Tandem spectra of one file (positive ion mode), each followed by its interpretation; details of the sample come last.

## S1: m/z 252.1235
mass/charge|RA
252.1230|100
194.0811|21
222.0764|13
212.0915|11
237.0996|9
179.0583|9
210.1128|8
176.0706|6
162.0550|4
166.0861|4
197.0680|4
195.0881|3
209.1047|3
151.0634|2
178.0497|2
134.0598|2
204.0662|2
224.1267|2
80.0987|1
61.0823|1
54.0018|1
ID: C13H18NO4+; most likely C13H17NO4 as [M+H]+. No structure assigned. Estimated probability 0.77. tR 595 s.
Annotated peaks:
- 134.0598 C8H8NO+
- 151.0634 C8H9NO2+•
- 162.0550 C9H8NO2+ (C4H10O2 lost)
- 166.0861 C9H12NO2+ (C4H6O2 lost)
- 176.0706 C10H10NO2+ (C3H8O2 lost)
- 178.0497 C9H8NO3+ (C4H10O lost)
- 179.0583 C9H9NO3+•
- 194.0811 C10H12NO3+ (C3H6O lost)
- 195.0881 C10H13NO3+•
- 197.0680 C9H11NO4+•
- 204.0662 C11H10NO3+ (C2H8O lost)
- 209.1047 C11H15NO3+•
- 210.1128 C11H16NO3+ (C2H2O lost)
- 212.0915 C10H14NO4+ (C3H4 lost)
- 222.0764 C11H12NO4+ (C2H6 lost)
- 237.0996 C12H15NO4+•
- 252.1230 C13H18NO4+ precursor

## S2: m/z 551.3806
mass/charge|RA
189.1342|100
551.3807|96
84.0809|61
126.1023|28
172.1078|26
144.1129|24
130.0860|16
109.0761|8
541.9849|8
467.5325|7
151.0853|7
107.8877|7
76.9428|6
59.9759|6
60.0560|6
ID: Tentative formulas, best first: C29H51N4O6+ (73% of fragment height). Fragments with one fitting formula: 172.1078 C7H14N3O2+, 144.1129 C6H14N3O+, 130.0860 C6H12NO2+, 126.1023 C6H12N3+, 109.0761 C6H9N2+, 84.0809 C5H10N+. Often a marker: 84.0809 (lysine or pipecolate immonium); isomers are possible. tR 614 s.

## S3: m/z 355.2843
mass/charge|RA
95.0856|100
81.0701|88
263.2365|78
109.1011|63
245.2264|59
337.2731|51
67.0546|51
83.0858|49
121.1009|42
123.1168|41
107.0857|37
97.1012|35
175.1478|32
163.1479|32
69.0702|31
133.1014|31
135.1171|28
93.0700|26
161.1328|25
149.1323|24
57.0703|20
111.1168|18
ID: C21H39O4+; most likely C21H38O4 as [M+H]+. No structure assigned. Estimated probability 0.97. tR 664 s.
Annotated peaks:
- 57.0703 C4H9+
- 67.0546 C5H7+
- 69.0702 C5H9+
- 81.0701 C6H9+
- 83.0858 C6H11+
- 93.0700 C7H9+
- 95.0856 C7H11+
- 97.1012 C7H13+
- 107.0857 C8H11+
- 109.1011 C8H13+
- 111.1168 C8H15+
- 121.1009 C9H13+
- 123.1168 C9H15+
- 133.1014 C10H13+
- 135.1171 C10H15+
- 149.1323 C11H17+
- 161.1328 C12H17+
- 163.1479 C12H19+
- 175.1478 C13H19+
- 245.2264 C18H29+
- 263.2365 C18H31O+ (C3H8O3 lost)
- 337.2731 C21H37O3+ (H2O lost)

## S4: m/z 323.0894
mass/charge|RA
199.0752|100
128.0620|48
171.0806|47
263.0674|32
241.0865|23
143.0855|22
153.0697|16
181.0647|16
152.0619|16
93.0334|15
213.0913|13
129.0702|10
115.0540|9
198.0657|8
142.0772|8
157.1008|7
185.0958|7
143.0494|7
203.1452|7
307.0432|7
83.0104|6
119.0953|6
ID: Best ion formula, uncertain: C17H16NaO5+. Estimated probability 0.52. tR 668 s.
Annotated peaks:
- 83.0104 C2H4NaO2+
- 93.0334 C6H5O+
- 115.0540 C9H7+
- 128.0620 C10H8+•
- 129.0702 C10H9+
- 143.0494 C10H7O+
- 143.0855 C11H11+
- 152.0619 C12H8+•
- 153.0697 C12H9+
- 157.1008 C12H13+
- 171.0806 C12H11O+
- 181.0647 C13H9O+
- 185.0958 C13H13O+
- 199.0752 C13H11O2+
- 213.0913 C14H13O2+
- 241.0865 C15H13O3+ (C2H3NaO2 lost)
- 263.0674 C15H12NaO3+ (C2H4O2 lost)

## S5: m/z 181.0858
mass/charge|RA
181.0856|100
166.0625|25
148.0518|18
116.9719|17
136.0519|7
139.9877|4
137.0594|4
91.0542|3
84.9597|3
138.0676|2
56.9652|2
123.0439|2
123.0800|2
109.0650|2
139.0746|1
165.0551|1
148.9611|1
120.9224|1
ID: Best ion formula, uncertain: C10H13O3+. Estimated probability 0.88. tR 743 s.
Structure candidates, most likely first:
- 3,4,5-Trimethoxybenzyl alcohol, COc1cc(CO)cc(OC)c1OC as [M+H-H2O]+ (0.15)
- 2',6'-Dimethoxyacetophenone, COc1cccc(OC)c1C(C)=O as [M+H]+ (0.10)
- none of these (0.75)
Annotated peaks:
- 91.0542 C7H7+ (C3H6O3 lost)
- 109.0650 C7H9O+ (C3H4O2 lost)
- 123.0439 C7H7O2+ (C3H6O lost)
- 123.0800 C8H11O+ (C2H2O2 lost)
- 136.0519 C8H8O2+•
- 137.0594 C8H9O2+ (C2H4O lost)
- 139.0746 C8H11O2+ (C2H2O lost)
- 148.0518 C9H8O2+•
- 165.0551 C9H9O3+ (CH4 lost)
- 166.0625 C9H10O3+•
- 181.0856 C10H13O3+ precursor

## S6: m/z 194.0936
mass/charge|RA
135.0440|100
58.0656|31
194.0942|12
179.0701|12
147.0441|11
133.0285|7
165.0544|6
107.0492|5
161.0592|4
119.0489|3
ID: Fragments with one fitting formula: 107.0492 C7H7O+, 58.0656 C3H8N+. tR 748 s.

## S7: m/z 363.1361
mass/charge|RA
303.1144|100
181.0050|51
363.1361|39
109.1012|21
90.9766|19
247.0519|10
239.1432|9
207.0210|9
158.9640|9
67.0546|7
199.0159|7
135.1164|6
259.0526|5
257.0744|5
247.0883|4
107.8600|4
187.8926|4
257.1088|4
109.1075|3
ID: Tentative formulas, best first: C20H24ClO4+ (73% of fragment height). Losses from the precursor: C2H4O2 to 303.1144. Fragments with one fitting formula: 135.1164 C10H15+, 109.1012 C8H13+, 67.0546 C5H7+. tR 828 s.

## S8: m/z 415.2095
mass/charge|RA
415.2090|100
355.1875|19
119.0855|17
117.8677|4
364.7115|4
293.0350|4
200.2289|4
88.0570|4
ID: C22H32NaO6+; most likely C22H32O6 as [M+Na]+. No structure assigned. Estimated probability 0.74. tR 832 s.
Structure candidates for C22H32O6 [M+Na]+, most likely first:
- Isodomedin, C=C1C(=O)C23C(O)CC4C(C)(C)C(OC(C)=O)CC(O)C4(C)C2CCC1C3O (0.22)
- Uprolide E acetate, C=C1CCCC(C)C(OC(C)=O)C2OC(=O)C(=C)C2CC(O)C2(C)CCC1O2 (0.11)
- 12,13-bisepieuprolide D acetate, C=C1CCCC(C)C(O)C2OC(=O)C(=C)C2CC(OC(C)=O)C2(C)CCC1O2 (0.08)
- none of these (0.59)
Annotated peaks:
- 119.0855 C9H11+
- 355.1875 C20H28NaO4+ (C2H4O2 lost)
- 415.2090 C22H32NaO6+ precursor

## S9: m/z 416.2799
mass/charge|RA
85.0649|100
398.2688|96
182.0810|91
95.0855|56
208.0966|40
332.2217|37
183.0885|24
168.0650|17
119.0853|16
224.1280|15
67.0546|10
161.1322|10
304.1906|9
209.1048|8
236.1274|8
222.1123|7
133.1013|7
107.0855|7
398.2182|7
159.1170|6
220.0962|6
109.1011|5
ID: [M+H]+ of C25H37NO4; probably Piericidin-A1-CD, CC=C(C)C(O)C(C)C=C(C)C=CCC(C)=CCc1[nH]c(OC)c(OC)c(=O)c1C or a near isomer. Likely class: Prenol lipids. Estimated probability 0.77. tR 882 s.
Structure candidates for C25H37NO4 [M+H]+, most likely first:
- Piericidin-A1-CD, CC=C(C)C(O)C(C)C=C(C)C=CCC(C)=CCc1[nH]c(OC)c(OC)c(=O)c1C (0.40)
- CC=C(C)C(O)C(C)C=CC(C)=CCC(C)=CCc1[nH]c(OC)c(OC)c(=O)c1C (0.08)
- COc1[nH]c(CC=C(C)CC=CC(C)=CC(C)C=C(C)C(C)O)c(C)c(=O)c1OC (0.06)
- CC=CC(OC)C(C)C=C(C)C=CCC(C)=CCc1[nH]c(OC)c(OC)c(=O)c1C (0.06)
- none of these (0.40)
Annotated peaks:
- 67.0546 C5H7+
- 85.0649 C5H9O+
- 95.0855 C7H11+
- 107.0855 C8H11+
- 109.1011 C8H13+
- 119.0853 C9H11+
- 133.1013 C10H13+
- 159.1170 C12H15+
- 161.1322 C12H17+
- 168.0650 C8H10NO3+
- 182.0810 C9H12NO3+
- 183.0885 C9H13NO3+•
- 208.0966 C11H14NO3+
- 220.0962 C12H14NO3+
- 222.1123 C12H16NO3+
- 224.1280 C12H18NO3+
- 236.1274 C13H18NO3+
- 304.1906 C18H26NO3+
- 332.2217 C20H30NO3+ (C5H8O lost)
- 398.2688 C25H36NO3+ (H2O lost)

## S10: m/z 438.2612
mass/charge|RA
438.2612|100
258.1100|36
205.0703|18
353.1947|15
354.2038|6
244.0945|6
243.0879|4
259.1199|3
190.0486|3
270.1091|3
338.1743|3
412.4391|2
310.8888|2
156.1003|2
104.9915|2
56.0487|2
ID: Likely Piericidin-A1-CD, CC=C(C)C(O)C(C)C=C(C)C=CCC(C)=CCc1[nH]c(OC)c(OC)c(=O)c1C (C25H37NO4, [M+Na]+). Likely class: Prenol lipids. Estimated probability 0.71. tR 885 s.
Structure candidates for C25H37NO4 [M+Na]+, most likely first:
- Piericidin-A1-CD, CC=C(C)C(O)C(C)C=C(C)C=CCC(C)=CCc1[nH]c(OC)c(OC)c(=O)c1C (0.71)
- CC=C(C)C(O)C(C)C=CC(C)=CCC(C)=CCc1[nH]c(OC)c(OC)c(=O)c1C (0.09)
- CC=CC(OC)C(C)C=C(C)C=CCC(C)=CCc1[nH]c(OC)c(OC)c(=O)c1C (0.05)
- none of these (0.15)
Annotated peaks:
- 56.0487 C3H6N+
- 156.1003 C6H15NNaO2+
- 205.0703 C9H12NNaO3+•
- 244.0945 C12H15NNaO3+
- 258.1100 C13H17NNaO3+
- 270.1091 C14H17NNaO3+
- 354.2038 C20H29NNaO3+ (C5H8O lost)
- 438.2612 C25H37NNaO4+ precursor

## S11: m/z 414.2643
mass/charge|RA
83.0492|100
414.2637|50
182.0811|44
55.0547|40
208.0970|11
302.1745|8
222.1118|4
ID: [M+H]+ of C25H35NO4; best candidate, uncertain: 10-Ketone piericidin A, CC=C(C)C(=O)C(C)C=C(C)C=CCC(C)=CCc1[nH]c(OC)c(OC)c(=O)c1C. Likely class: Prenol lipids. Estimated probability 0.53. tR 913 s.
Structure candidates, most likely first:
- 10-Ketone piericidin A, CC=C(C)C(=O)C(C)C=C(C)C=CCC(C)=CCc1[nH]c(OC)c(OC)c(=O)c1C as [M+H]+ (0.53)
- Piericidin C1, COc1nc(CC=C(C)CC=CC(C)=CC(C)C(O)C2(C)OC2C)c(C)c(O)c1OC as [M+H-H2O]+ (0.05)
- none of these (0.42)
Annotated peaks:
- 55.0547 C4H7+
- 83.0492 C5H7O+
- 182.0811 C9H12NO3+
- 208.0970 C11H14NO3+
- 302.1745 C18H24NO3+
- 414.2637 C25H36NO4+ precursor

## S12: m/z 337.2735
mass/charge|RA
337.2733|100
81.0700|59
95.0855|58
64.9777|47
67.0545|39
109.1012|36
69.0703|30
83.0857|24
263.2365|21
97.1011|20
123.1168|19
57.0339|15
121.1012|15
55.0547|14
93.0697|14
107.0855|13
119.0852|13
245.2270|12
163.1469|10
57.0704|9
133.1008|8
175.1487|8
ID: Probably MG 18:2, C21H38O4, as [M+H-H2O]+. Estimated probability 0.87. tR 933 s.
Annotated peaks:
- 55.0547 C4H7+
- 57.0339 C3H5O+
- 57.0704 C4H9+
- 67.0545 C5H7+
- 69.0703 C5H9+
- 81.0700 C6H9+
- 83.0857 C6H11+
- 93.0697 C7H9+
- 95.0855 C7H11+
- 97.1011 C7H13+
- 107.0855 C8H11+
- 109.1012 C8H13+
- 119.0852 C9H11+
- 121.1012 C9H13+
- 123.1168 C9H15+
- 133.1008 C10H13+
- 175.1487 C13H19+
- 245.2270 C18H29+ (C3H8O3 lost)
- 263.2365 C18H31O+ (C3H6O2 lost)
- 337.2733 C21H37O3+ precursor

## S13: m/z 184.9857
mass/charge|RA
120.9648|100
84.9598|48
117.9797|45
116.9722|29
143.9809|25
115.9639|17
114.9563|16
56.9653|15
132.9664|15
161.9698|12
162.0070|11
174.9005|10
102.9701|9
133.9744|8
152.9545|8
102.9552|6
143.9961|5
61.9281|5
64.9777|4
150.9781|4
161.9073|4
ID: Reads as inorganic or metal-containing ion. Estimated probability 0.80. tR 1162 s.

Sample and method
MS platform: Q Exactive
Preparation in this study: Natural product library plates analysed by LC-MS/MS, Q Exactive, positive ionisation mode.
Sample: material: natural product library plate; method: Q Exactive, positive mode
Title: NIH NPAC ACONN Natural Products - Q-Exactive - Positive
